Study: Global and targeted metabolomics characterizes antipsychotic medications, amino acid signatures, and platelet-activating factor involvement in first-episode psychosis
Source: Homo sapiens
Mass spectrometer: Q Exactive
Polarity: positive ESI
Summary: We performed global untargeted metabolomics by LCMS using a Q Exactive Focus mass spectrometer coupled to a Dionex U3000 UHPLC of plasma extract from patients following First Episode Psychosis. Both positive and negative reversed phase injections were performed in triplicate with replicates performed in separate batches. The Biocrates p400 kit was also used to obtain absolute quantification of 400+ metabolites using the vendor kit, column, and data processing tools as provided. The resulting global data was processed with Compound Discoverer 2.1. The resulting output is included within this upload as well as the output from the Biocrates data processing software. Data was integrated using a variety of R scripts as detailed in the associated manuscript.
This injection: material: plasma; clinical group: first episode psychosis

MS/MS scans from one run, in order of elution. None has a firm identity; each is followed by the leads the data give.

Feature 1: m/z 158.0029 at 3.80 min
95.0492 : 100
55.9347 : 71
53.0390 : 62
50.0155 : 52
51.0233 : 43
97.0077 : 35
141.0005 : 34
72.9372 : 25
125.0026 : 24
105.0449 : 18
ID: Not annotated.

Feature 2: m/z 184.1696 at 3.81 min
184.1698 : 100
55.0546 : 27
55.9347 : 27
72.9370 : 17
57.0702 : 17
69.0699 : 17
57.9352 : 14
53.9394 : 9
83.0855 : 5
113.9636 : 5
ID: Ion formula C11H22NO+; adduct and structure open.

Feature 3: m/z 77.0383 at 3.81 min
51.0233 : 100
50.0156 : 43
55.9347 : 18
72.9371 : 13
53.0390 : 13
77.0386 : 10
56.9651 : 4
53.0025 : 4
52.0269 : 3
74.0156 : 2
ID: [M+H-H2O]+ of C6H6O; best candidate, uncertain: Phenol, Oc1ccccc1. Estimated probability 0.68.
Possible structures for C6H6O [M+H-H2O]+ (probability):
Phenol, Oc1ccccc1 (68%)
other (32%)
Fragment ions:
50.0156: C4H2+•
51.0233: C4H3+ loss of C2H2
77.0386: C6H5+ (precursor)

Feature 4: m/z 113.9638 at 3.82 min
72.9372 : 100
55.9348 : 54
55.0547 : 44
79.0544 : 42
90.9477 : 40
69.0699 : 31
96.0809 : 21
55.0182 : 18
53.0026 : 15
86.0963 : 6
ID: Reads as iron adduct ion (FeC2H4NO+). Estimated probability 0.93.

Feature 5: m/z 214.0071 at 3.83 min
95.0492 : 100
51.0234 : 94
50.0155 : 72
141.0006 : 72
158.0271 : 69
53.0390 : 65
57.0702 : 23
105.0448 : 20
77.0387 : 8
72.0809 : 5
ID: Not annotated.

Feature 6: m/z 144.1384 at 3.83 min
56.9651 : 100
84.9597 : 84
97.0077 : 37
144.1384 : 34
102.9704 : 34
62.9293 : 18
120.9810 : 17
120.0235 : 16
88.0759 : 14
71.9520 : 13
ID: Ion formula C8H18NO+; adduct and structure open. This scan alone may not settle the call. Much of the strong signal is not assigned to this ion.

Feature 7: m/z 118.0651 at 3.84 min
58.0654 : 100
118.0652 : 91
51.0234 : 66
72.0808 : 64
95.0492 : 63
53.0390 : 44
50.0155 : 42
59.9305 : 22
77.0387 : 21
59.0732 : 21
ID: Ion formula C8H8N+; adduct and structure open.

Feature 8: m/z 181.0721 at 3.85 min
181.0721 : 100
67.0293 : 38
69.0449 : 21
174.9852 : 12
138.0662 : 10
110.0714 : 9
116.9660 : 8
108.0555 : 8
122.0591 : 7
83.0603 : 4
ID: Likely Theobromine, Cn1cnc2c1c(=O)[nH]c(=O)n2C (C7H8N4O2, [M+H]+). Likely class: Imidazopyrimidines. Estimated probability 0.88.
Possible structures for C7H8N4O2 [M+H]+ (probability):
Theobromine, Cn1cnc2c1c(=O)[nH]c(=O)n2C (88%)
other (12%)
Fragment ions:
67.0293: C3H3N2+ loss of C4H6N2O2
69.0449: C3H5N2+ loss of C4H4N2O2
83.0603: C4H7N2+ loss of C3H2N2O2
108.0555: C5H6N3+ loss of C2H3NO2
110.0714: C5H8N3+ loss of C2HNO2
122.0591: C5H6N4+•
138.0662: C6H8N3O+ loss of HNCO
181.0721: C7H9N4O2+ (precursor)

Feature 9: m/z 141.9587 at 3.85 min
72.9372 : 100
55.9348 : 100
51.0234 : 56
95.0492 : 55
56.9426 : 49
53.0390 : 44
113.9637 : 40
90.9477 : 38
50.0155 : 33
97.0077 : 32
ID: Reads as iron adduct ion (FeC3H4NO2+). Estimated probability 0.97.

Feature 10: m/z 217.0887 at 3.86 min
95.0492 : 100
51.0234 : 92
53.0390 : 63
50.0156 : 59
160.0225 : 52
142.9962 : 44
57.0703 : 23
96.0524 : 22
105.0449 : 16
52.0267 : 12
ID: Small ions: 95.0492 C6H7O+, 57.0703 C4H9+, 53.0390 C4H5+, 51.0234 C4H3+. Ranked ion formulas (unconfirmed): C10H17O3S+, score 0.36.

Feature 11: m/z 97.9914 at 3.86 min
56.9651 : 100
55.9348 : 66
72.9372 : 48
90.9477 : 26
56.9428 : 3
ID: Likely inorganic or metal-containing ion. Estimated probability 0.80.

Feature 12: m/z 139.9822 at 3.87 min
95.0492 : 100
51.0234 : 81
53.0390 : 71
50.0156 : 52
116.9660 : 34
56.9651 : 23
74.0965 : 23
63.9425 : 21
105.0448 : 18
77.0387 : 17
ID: Unknown.

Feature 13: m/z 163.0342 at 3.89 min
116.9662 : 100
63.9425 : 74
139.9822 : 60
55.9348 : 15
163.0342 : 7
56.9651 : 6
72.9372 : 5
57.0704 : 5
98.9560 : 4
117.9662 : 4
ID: Likely inorganic or metal-containing ion. Estimated probability 0.80.

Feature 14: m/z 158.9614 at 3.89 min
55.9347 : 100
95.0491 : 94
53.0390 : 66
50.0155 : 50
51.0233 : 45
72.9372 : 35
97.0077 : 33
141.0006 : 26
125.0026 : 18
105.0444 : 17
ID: Reads as iron adduct ion (FeC3H5NO3+). Estimated probability 0.97.

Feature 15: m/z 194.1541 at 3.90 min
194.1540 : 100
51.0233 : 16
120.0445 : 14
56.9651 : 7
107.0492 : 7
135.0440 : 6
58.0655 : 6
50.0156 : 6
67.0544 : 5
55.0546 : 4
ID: Best ion formula, uncertain: C12H20NO+. This scan alone may not settle the call. Estimated probability 0.78.
Fragment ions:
50.0156: C4H2+•
51.0233: C4H3+ loss of C8H17NO
55.0546: C4H7+ loss of C8H13NO
58.0655: C3H8N+ loss of C9H12O
67.0544: C5H7+ loss of C7H13NO
107.0492: C7H7O+ loss of C5H13N
194.1540: C12H20NO+ (precursor)

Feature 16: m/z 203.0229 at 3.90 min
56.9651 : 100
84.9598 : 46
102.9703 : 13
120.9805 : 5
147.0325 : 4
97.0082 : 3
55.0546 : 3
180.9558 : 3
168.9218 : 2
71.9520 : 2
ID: Likely inorganic or metal-containing ion. Estimated probability 0.80.

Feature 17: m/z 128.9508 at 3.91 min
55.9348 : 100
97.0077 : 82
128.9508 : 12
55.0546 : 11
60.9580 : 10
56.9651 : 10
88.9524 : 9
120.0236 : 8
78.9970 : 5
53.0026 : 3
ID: Reads as iron adduct ion (FeC2H3NO2+). Estimated probability 0.97.

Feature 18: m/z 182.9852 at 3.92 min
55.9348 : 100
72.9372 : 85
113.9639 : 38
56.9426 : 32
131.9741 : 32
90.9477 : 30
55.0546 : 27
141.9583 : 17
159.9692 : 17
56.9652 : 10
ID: Likely inorganic or metal-containing ion. Estimated probability 0.80.

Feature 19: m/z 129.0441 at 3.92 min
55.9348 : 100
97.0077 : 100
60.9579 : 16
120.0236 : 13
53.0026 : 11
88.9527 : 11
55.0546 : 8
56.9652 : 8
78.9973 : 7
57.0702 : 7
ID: Small ions: 55.0546 C4H7+.

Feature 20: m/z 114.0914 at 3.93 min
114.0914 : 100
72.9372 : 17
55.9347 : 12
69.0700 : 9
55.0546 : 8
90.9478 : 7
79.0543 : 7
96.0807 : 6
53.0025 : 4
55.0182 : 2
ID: Ion formula C6H12NO+; adduct and structure open.

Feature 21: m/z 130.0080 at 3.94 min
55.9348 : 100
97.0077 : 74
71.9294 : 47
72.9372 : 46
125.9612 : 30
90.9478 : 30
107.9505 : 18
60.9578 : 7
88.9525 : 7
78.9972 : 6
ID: Likely inorganic or metal-containing ion. Estimated probability 0.80.

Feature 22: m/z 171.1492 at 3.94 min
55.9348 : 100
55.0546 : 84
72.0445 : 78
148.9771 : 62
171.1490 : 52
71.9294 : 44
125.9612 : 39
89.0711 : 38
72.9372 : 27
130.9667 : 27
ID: Best ion formula, uncertain: C9H19N2O+. Much of the strong signal is not assigned to this ion.

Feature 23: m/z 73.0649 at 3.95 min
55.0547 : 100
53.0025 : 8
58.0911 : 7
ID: Ion C4H9O+, likely [M+H]+ of C4H8O; structure open. Estimated probability 0.94.
Possible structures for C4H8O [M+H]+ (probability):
2-methylpropanal, CC(C)C=O (26%)
Butanone, CCC(C)=O (14%)
Butanal, CCCC=O (13%)
Tetrahydrofuran, C1CCOC1 (5%)
other (42%)
Fragment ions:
55.0547: C4H7+ loss of H2O

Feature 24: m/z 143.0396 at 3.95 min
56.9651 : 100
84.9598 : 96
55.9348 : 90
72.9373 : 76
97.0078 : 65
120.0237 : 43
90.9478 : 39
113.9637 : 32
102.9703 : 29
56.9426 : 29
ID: Unknown.

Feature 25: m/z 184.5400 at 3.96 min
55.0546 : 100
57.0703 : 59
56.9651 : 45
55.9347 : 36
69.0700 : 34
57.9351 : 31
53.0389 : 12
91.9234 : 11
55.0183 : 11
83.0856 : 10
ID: Unknown.

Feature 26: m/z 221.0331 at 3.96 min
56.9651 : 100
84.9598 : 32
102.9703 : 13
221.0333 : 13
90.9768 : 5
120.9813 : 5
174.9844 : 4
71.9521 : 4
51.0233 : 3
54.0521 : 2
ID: Likely inorganic or metal-containing ion. Estimated probability 0.80.

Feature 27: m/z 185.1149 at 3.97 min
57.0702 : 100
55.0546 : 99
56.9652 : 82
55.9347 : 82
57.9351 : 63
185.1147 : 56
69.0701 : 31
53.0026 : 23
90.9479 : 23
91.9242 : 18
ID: Small ions: 57.0702 C4H9+.

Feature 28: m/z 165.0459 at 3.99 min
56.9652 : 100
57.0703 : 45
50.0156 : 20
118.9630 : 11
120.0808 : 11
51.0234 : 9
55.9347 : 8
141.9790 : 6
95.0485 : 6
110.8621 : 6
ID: Small ions: 51.0234 C4H3+.

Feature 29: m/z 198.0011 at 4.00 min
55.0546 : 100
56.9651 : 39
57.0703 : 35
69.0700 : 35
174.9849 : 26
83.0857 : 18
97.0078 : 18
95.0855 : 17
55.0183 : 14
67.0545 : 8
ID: No annotation.

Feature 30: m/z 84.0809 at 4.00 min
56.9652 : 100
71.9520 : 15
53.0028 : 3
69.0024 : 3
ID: Best ion formula, uncertain: C5H10N+. Much of the strong signal is not assigned to this ion.
